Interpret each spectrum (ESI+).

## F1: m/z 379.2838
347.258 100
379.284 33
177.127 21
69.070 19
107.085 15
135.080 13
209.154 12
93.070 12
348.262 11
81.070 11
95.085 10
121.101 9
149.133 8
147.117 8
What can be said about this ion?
Ion C23H39O4+, likely [M+H]+ of C23H38O4; structure open. It comes off at 304 s.
Fragment ions: m/z 69.070 C5H9+ | m/z 81.070 C6H9+ | m/z 93.070 C7H9+ | m/z 95.085 C7H11+ | m/z 107.085 C8H11+ | m/z 121.101 C9H13+ | m/z 135.080 C9H11O+ | m/z 147.117 C11H15+ | m/z 149.133 C11H17+ | m/z 177.127 C12H17O+ | m/z 209.154 C13H21O2+ | m/z 347.258 C22H35O3+ | m/z 379.284 C23H39O4+ precursor

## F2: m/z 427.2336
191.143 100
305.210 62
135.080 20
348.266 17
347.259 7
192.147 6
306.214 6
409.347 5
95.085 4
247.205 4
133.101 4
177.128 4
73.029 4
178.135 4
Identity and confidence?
Low-mass fragments fit 135.080 C9H11O+. Candidate ion formulas, none certain: C23H31N4O4+ 0.17; C22H35O8+ 0.10. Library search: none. It comes off at 299 s.

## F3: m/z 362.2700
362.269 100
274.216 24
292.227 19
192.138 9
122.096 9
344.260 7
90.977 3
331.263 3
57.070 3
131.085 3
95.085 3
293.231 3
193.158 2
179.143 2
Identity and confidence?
Ion C22H36NO3+, likely [M+H]+ of C22H35NO3; structure open. It comes off at 299 s.
Fragment ions: m/z 57.070 C4H9+ | m/z 95.085 C7H11+ | m/z 122.096 C8H12N+ | m/z 131.085 C10H11+ | m/z 179.143 C12H19O+ | m/z 192.138 C12H18NO+ | m/z 193.158 C13H21O+ | m/z 274.216 C18H28NO+ | m/z 292.227 C18H30NO2+ | m/z 344.260 C22H34NO2+ | m/z 362.269 C22H36NO3+ precursor

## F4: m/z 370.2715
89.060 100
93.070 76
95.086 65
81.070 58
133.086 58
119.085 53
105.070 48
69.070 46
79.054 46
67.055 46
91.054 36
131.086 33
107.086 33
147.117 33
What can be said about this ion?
Low-mass fragments fit 147.117 C11H15+, 133.086 C6H13O3+, 131.086 C10H11+, 119.085 C9H11+, 107.086 C8H11+, 105.070 C8H9+, 95.086 C7H11+, 93.070 C7H9+, 91.054 C7H7+, 89.060 C4H9O2+, 81.070 C6H9+, 79.054 C6H7+, 69.070 C5H9+, 67.055 C5H7+. Possible markers: 133.086 (polyethylene glycol unit), 91.054 (benzyl or tropylium), 89.060 (polyethylene glycol unit). No confident formula. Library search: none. It comes off at 290 s.

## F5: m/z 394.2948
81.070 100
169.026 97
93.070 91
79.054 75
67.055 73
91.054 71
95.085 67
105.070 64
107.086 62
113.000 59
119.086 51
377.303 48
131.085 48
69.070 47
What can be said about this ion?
Low-mass fragments fit 131.085 C10H11+, 119.086 C9H11+, 107.086 C8H11+, 105.070 C8H9+, 95.085 C7H11+, 93.070 C7H9+, 91.054 C7H7+, 81.070 C6H9+, 79.054 C6H7+, 69.070 C5H9+, 67.055 C5H7+. Possible markers: 91.054 (benzyl or tropylium). No confident formula. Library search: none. It comes off at 290 s.

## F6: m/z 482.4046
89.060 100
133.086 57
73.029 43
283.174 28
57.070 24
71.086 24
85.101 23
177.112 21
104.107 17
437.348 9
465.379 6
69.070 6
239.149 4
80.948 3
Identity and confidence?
Ion C25H56NO7+, likely [M+NH4]+ of C25H52O7; structure open. It comes off at 303 s.
Possible structures for C25H52O7 [M+NH4]+ (probability): CCCCCCCCCCCCCOCCOCCOCCOCCOCCOCCO (12%) | CCCCCCCCCCCC(C)OCCOCCOCCOCCOCCOCCO (in silico) (6%) | CCCCCCCC(CCCCC)OCCOCCOCCOCCOCCOCCO (4%) | none of these (78%)
Fragment ions: m/z 57.070 C4H9+ | m/z 69.070 C5H9+ | m/z 71.086 C5H11+ | m/z 73.029 C3H5O2+ | m/z 85.101 C6H13+ | m/z 283.174 C12H27O7+ | m/z 437.348 C23H49O7+ | m/z 465.379 C25H53O7+

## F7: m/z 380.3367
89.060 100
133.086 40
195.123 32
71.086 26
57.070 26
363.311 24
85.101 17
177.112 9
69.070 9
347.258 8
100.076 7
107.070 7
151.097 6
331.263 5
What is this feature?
[M+NH4]+ of C20H42O5; probably 3,6,9,12-Tetraoxatetracosan-1-ol, CCCCCCCCCCCCOCCOCCOCCOCCO or a near isomer. Likely class: Organooxygen compounds. It comes off at 297 s.
Possible structures for C20H42O5 [M+NH4]+ (probability): 3,6,9,12-Tetraoxatetracosan-1-ol, CCCCCCCCCCCCOCCOCCOCCOCCO (78%) | 2-[2-[2-[2-(5-methylundecoxy)ethoxy]ethoxy]ethoxy]ethanol, CCCCCCC(C)CCCCOCCOCCOCCOCCO (5%) | none of these (17%)
Fragment ions: m/z 57.070 C4H9+ | m/z 69.070 C5H9+ | m/z 71.086 C5H11+ | m/z 85.101 C6H13+ | m/z 107.070 C4H11O3+ | m/z 151.097 C6H15O4+ | m/z 195.123 C8H19O5+ | m/z 363.311 C20H43O5+

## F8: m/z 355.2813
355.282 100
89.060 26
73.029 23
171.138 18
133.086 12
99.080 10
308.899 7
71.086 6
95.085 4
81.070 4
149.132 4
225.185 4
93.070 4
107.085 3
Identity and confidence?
Best ion formula, uncertain: C19H40NaO4+. This scan alone may not settle the call. It comes off at 292 s.
Fragment ions: m/z 71.086 C5H11+ | m/z 73.029 C3H5O2+ | m/z 81.070 C6H9+ | m/z 93.070 C7H9+ | m/z 95.085 C7H11+ | m/z 99.080 C6H11O+ | m/z 107.085 C8H11+ | m/z 149.132 C11H17+ | m/z 171.138 C10H19O2+ | m/z 355.282 C19H40NaO4+ precursor

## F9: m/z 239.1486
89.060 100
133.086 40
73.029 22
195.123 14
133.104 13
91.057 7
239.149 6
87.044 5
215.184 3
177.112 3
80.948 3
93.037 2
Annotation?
[M+H]+ of C10H22O6, probably pentaethylene glycol, OCCOCCOCCOCCOCCO. Likely class: Organooxygen compounds. It comes off at 298 s.
Possible structures for C10H22O6 [M+H]+ (probability): pentaethylene glycol, OCCOCCOCCOCCOCCO (87%) | none of these (13%)
Fragment ions: m/z 73.029 C3H5O2+ | m/z 87.044 C4H7O2+ | m/z 89.060 C4H9O2+ from *CCOCCO | m/z 133.086 C6H13O3+ from *CCOCCOCCO | m/z 195.123 C8H19O5+ | m/z 239.149 C10H23O6+ precursor

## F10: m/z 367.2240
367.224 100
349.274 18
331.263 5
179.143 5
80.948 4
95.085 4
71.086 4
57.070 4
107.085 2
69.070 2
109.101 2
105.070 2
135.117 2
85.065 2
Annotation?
Best ion formula, uncertain: C17H36O6P+. The call may need more than this one scan. It comes off at 292 s.

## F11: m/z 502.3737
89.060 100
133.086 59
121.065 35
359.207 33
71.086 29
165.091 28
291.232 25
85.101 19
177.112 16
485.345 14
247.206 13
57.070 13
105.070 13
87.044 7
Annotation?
[M+NH4]+ of C27H48O7; a weak lead is CCCCCCCCCc1ccc(OCCOCCOCCOCCOCCOCCO)cc1 or something close to it. Likely class: Benzene and substituted derivatives. It comes off at 287 s.
Possible structures for C27H48O7 [M+NH4]+ (probability): CCCCCCC(C)(C)c1ccc(OCCOCCOCCOCCOCCOCCO)cc1 (21%) | CCCCCCCCCc1ccc(OCCOCCOCCOCCOCCOCCO)cc1 (14%) | none of these (65%)
Fragment ions: m/z 57.070 C4H9+ | m/z 71.086 C5H11+ | m/z 85.101 C6H13+ | m/z 87.044 C4H7O2+ | m/z 105.070 C8H9+ | m/z 121.065 C8H9O+ | m/z 165.091 C10H13O2+ | m/z 247.206 C17H27O+ | m/z 359.207 C18H31O7+ | m/z 485.345 C27H49O7+

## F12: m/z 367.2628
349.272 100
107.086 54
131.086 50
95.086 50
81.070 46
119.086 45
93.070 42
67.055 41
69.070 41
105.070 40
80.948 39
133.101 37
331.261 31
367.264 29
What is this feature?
Ion formula C25H35O2+; adduct and structure open. Another ion of the same compound would help confirm this. It comes off at 296 s.
Fragment ions: m/z 67.055 C5H7+ | m/z 69.070 C5H9+ | m/z 81.070 C6H9+ | m/z 93.070 C7H9+ | m/z 95.086 C7H11+ | m/z 105.070 C8H9+ | m/z 107.086 C8H11+ | m/z 119.086 C9H11+ | m/z 131.086 C10H11+ | m/z 133.101 C10H13+ | m/z 367.264 C25H35O2+ precursor

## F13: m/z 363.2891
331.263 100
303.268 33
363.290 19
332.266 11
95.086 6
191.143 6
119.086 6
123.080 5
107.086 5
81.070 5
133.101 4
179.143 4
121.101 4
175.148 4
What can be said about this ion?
Ion C23H39O3+, likely [M+H]+ of C23H38O3; structure open. It comes off at 288 s.
Fragment ions: m/z 81.070 C6H9+ | m/z 95.086 C7H11+ | m/z 107.086 C8H11+ | m/z 119.086 C9H11+ | m/z 123.080 C8H11O+ | m/z 133.101 C10H13+ | m/z 191.143 C13H19O+ | m/z 303.268 C21H35O+ | m/z 331.263 C22H35O2+ | m/z 363.290 C23H39O3+ precursor

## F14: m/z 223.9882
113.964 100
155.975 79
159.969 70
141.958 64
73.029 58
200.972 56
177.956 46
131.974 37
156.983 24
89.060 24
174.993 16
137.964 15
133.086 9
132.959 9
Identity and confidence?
Likely inorganic or metal-containing ion. It comes off at 300 s.

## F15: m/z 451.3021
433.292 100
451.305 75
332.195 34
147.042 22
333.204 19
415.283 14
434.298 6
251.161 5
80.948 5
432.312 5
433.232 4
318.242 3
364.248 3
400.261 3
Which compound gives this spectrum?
Ion C24H44NaO6+, likely [M+Na]+ of C24H44O6; structure open. It comes off at 297 s.
Fragment ions: m/z 147.042 C7H8NaO2+ | m/z 251.161 C13H24NaO3+ | m/z 333.204 C18H30NaO4+ | m/z 433.292 C24H42NaO5+ | m/z 451.305 C24H44NaO6+ precursor

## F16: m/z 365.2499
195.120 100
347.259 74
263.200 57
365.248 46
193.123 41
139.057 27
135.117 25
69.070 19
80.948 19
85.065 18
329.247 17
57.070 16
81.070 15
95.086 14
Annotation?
Low-mass fragments fit 135.117 C10H15+, 95.086 C7H11+, 81.070 C6H9+, 69.070 C5H9+, 57.070 C4H9+. No confident formula. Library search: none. It comes off at 301 s.

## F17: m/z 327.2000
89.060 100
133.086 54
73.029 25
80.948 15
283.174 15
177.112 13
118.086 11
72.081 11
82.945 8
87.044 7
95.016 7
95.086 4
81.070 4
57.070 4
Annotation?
[M+H]+ of C14H30O8, probably heptaethylene glycol, OCCOCCOCCOCCOCCOCCOCCO. Likely class: Organooxygen compounds. It comes off at 300 s.
Possible structures for C14H30O8 [M+H]+ (probability): heptaethylene glycol, OCCOCCOCCOCCOCCOCCOCCO (71%) | none of these (29%)
Fragment ions: m/z 73.029 C3H5O2+ | m/z 87.044 C4H7O2+ | m/z 89.060 C4H9O2+ from *CCOCCO | m/z 95.086 C7H11+ | m/z 133.086 C6H13O3+ from *CCOCCOCCO | m/z 177.112 C8H17O4+ from *CCOCCOCCOCCO | m/z 283.174 C12H27O7+

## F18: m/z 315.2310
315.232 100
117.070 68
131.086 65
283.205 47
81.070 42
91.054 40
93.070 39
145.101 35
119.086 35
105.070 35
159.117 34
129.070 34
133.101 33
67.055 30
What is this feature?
Tentatively the lipid FA 20:5;O methyl ester (C21H32O3, [M+H-H2O]+). It comes off at 289 s.
Fragment ions: m/z 67.055 C5H7+ | m/z 81.070 C6H9+ | m/z 91.054 C7H7+ | m/z 93.070 C7H9+ | m/z 105.070 C8H9+ | m/z 117.070 C9H9+ | m/z 119.086 C9H11+ | m/z 129.070 C10H9+ | m/z 131.086 C10H11+ | m/z 133.101 C10H13+ | m/z 145.101 C11H13+ | m/z 159.117 C12H15+ | m/z 283.205 C20H27O+ | m/z 315.232 C21H31O2+ precursor

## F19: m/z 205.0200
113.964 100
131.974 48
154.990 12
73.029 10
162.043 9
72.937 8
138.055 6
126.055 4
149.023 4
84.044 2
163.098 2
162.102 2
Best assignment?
Likely inorganic or metal-containing ion. It comes off at 298 s.

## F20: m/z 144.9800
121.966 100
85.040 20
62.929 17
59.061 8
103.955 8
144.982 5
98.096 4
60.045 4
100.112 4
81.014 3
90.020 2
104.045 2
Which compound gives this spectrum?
No confident formula. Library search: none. It comes off at 287 s.

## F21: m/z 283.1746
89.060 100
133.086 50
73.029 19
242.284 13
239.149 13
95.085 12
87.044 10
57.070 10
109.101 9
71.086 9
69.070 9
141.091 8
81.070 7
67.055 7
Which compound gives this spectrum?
[M+H]+ of C12H26O7, probably Hexaethylene glycol, OCCOCCOCCOCCOCCOCCO. Likely class: Organooxygen compounds. It comes off at 292 s.
Possible structures for C12H26O7 [M+H]+ (probability): Hexaethylene glycol, OCCOCCOCCOCCOCCOCCO (86%) | none of these (14%)
Fragment ions: m/z 57.070 C4H9+ | m/z 67.055 C5H7+ | m/z 69.070 C5H9+ | m/z 71.086 C5H11+ | m/z 73.029 C3H5O2+ | m/z 81.070 C6H9+ | m/z 87.044 C4H7O2+ | m/z 89.060 C4H9O2+ from *CCOCCO | m/z 95.085 C7H11+ | m/z 109.101 C8H13+ | m/z 133.086 C6H13O3+ from *CCOCCOCCO | m/z 141.091 C8H13O2+ | m/z 239.149 C10H23O6+

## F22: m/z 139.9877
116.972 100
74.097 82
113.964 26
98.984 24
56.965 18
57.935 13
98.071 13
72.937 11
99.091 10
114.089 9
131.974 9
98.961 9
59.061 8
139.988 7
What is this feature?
Likely inorganic or metal-containing ion. This scan alone may not settle the call. It comes off at 295 s.

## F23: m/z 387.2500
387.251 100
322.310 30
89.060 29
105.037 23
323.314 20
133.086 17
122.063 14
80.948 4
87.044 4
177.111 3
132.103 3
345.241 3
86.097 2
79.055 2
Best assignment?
Best ion formula, uncertain: C22H36NaO4+. This scan alone may not settle the call. It comes off at 298 s.

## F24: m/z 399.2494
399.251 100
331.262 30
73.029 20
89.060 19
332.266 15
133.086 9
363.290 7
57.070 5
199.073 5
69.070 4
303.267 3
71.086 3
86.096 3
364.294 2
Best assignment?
Low-mass fragments fit 133.086 C6H13O3+, 89.060 C4H9O2+, 86.096 C5H12N+, 73.029 C3H5O2+, 71.086 C5H11+, 69.070 C5H9+, 57.070 C4H9+. Possible markers: 133.086 (polyethylene glycol unit), 89.060 (polyethylene glycol unit). No confident formula. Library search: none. It comes off at 291 s.

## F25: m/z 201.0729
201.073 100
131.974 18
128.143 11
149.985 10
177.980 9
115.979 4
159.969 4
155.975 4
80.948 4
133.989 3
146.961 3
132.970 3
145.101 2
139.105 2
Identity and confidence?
Likely inorganic or metal-containing ion. It comes off at 299 s.

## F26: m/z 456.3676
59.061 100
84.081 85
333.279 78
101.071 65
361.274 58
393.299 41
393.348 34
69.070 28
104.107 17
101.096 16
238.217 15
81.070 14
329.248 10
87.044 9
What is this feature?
Best ion formula, uncertain: C26H50NO5+. Another ion of the same compound would help confirm this. It comes off at 294 s.

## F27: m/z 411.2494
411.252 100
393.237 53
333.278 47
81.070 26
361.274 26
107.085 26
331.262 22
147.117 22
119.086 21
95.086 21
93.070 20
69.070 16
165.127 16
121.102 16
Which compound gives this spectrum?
Best ion formula, uncertain: C24H36NaO4+. This scan alone may not settle the call. It comes off at 291 s.
Fragment ions: m/z 69.070 C5H9+ | m/z 81.070 C6H9+ | m/z 93.070 C7H9+ | m/z 95.086 C7H11+ | m/z 107.085 C8H11+ | m/z 119.086 C9H11+ | m/z 121.102 C9H13+ | m/z 147.117 C11H15+ | m/z 165.127 C11H17O+ | m/z 411.252 C24H36NaO4+ precursor

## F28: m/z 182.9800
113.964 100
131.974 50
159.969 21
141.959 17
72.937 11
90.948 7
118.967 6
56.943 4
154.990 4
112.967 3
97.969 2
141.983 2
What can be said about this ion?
Likely inorganic or metal-containing ion. It comes off at 301 s.

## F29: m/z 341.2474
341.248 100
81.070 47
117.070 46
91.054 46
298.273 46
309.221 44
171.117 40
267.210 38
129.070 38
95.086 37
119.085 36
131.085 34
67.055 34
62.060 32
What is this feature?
Tentatively the lipid FA 22:6;O methyl ester (C23H34O3, [M+H-H2O]+). It comes off at 301 s.
Fragment ions: m/z 67.055 C5H7+ | m/z 81.070 C6H9+ | m/z 91.054 C7H7+ | m/z 95.086 C7H11+ | m/z 117.070 C9H9+ | m/z 119.085 C9H11+ | m/z 129.070 C10H9+ | m/z 131.085 C10H11+ | m/z 171.117 C13H15+ | m/z 267.210 C20H27+ | m/z 309.221 C22H29O+ | m/z 341.248 C23H33O2+ precursor

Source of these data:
Source given for the study: environmental samples
MS platform: Q Exactive
Preparation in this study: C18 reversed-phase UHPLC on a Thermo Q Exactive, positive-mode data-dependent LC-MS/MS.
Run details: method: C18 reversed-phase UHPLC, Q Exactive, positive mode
Dataset: EMP 500 Metabolomics
Keywords: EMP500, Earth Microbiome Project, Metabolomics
